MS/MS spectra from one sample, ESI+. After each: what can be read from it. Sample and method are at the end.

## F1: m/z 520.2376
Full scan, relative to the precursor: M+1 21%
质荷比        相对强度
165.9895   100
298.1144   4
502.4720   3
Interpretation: Ranked ion formulas (unconfirmed): C23H38NO12+, score 0.39. Elutes at 1709 s. CE 35.

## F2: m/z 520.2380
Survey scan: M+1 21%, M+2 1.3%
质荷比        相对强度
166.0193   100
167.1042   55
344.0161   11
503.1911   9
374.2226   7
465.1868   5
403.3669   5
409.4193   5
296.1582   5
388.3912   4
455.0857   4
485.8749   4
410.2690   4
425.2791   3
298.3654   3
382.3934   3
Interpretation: Not annotated. Elutes at 1672 s. CE 35.

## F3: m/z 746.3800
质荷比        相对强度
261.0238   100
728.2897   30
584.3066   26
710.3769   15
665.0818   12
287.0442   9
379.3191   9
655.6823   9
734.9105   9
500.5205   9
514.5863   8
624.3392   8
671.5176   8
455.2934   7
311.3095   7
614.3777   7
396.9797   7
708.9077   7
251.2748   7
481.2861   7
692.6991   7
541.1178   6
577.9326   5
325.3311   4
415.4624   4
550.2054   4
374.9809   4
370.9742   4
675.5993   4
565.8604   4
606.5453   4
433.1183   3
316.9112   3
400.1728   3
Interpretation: Ranked ion formulas (unconfirmed): C36H62NO11P2+, score 0.12. The spectrum may be mixed. Elutes at 1787 s. CE 35.

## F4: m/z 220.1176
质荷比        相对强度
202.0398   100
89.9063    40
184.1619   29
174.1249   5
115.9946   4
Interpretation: Ion formula probably C9H18NO5+. Some main peaks are unassigned, so the spectrum may be mixed. Elutes at 1778 s. CE 35.

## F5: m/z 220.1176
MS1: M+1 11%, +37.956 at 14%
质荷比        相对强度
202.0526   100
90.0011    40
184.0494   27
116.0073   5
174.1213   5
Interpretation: Ion formula probably C9H18NO5+. Some main peaks are unassigned, so the spectrum may be mixed. Elutes at 1800 s. CE 35.

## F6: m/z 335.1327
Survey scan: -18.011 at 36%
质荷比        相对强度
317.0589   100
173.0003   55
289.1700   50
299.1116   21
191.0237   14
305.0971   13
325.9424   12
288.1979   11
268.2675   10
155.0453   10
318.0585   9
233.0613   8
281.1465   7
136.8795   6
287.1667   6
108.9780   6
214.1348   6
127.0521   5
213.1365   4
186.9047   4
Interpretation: Neutral losses: 2 H2O to 299.1116. Small ions: 155.0453 C6H7N2O3+. Elutes at 1797 s. CE 35.

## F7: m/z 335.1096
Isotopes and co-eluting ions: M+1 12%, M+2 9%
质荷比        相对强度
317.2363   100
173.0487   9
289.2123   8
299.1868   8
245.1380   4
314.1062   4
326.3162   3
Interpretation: Ion formula probably C12H24KO8+. Another ion of the same compound would help confirm this. Some main peaks are unassigned, so the spectrum may be mixed. Elutes at 1855 s. CE 35.

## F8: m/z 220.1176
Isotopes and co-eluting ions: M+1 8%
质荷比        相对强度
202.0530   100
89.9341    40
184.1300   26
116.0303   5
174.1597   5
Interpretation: Ion formula probably C9H18NO5+. Some main peaks are unassigned, so the spectrum may be mixed. Elutes at 1804 s. CE 35.

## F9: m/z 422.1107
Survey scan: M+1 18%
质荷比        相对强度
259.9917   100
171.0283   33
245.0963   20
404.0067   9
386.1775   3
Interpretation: No annotation. Elutes at 1541 s. CE 35.

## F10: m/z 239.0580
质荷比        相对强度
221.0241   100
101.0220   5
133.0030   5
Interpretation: Ranked ion formulas (unconfirmed): C11H12ClN2O2+, score 0.74. The first would be C11H11ClN2O2 as [M+H]+. Elutes at 1594 s. CE 35.

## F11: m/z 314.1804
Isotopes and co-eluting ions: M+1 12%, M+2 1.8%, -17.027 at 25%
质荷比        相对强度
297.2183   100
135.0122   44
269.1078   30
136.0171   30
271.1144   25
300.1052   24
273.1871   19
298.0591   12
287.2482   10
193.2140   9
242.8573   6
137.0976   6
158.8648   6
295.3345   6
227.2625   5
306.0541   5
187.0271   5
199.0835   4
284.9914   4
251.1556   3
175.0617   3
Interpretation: Ion formula probably C12H28NO8+. Another ion of the same compound would help confirm this. Some main peaks are unassigned, so the spectrum may be mixed. Elutes at 1854 s. CE 35.

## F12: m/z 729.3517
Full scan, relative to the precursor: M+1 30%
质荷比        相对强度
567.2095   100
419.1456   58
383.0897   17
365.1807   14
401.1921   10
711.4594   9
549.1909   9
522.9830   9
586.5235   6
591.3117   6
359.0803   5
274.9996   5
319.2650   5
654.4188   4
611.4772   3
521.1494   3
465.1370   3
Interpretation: Ranked ion formulas (unconfirmed): C40H52F3N2O5S+, score 0.10. Elutes at 1788 s. CE 35.

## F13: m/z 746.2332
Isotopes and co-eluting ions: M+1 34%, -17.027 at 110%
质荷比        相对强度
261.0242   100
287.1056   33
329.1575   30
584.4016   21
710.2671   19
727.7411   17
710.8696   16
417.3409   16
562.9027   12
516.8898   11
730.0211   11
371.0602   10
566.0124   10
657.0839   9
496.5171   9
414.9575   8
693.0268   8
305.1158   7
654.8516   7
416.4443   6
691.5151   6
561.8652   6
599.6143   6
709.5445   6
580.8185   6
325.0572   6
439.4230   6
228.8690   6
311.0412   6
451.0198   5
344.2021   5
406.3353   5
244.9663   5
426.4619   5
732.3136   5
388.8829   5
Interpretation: Ranked ion formulas (unconfirmed): C32H46NO15P2+, score 0.14. Elutes at 1803 s. CE 35.

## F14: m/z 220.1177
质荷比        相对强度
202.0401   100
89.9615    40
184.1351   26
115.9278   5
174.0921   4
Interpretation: Ion formula probably C9H18NO5+. A better scan would help confirm this. Some main peaks are unassigned, so the spectrum may be mixed. Elutes at 1777 s. CE 35.

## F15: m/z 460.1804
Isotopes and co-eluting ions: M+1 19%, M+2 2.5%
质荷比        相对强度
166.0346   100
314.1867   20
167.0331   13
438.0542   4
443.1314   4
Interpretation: No confident match or formula. Elutes at 1748 s. CE 35.

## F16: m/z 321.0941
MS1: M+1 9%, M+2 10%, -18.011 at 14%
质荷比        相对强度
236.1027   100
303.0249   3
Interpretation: Ranked ion formulas (unconfirmed): C14H18NaO7+, score 0.47. Elutes at 1618 s. CE 35.

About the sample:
Listed for the study as a whole: Petroselinum crispum, blank sample
MS platform: LTQ-FT (Thermo Fisher Scientific)
Sample metadata: cultivar: Paramount; treatment: cultivation shelf grown; organism: Petroselinum crispum; tissue: shoot
Dataset: LC-MS analysis of parsley
Accession: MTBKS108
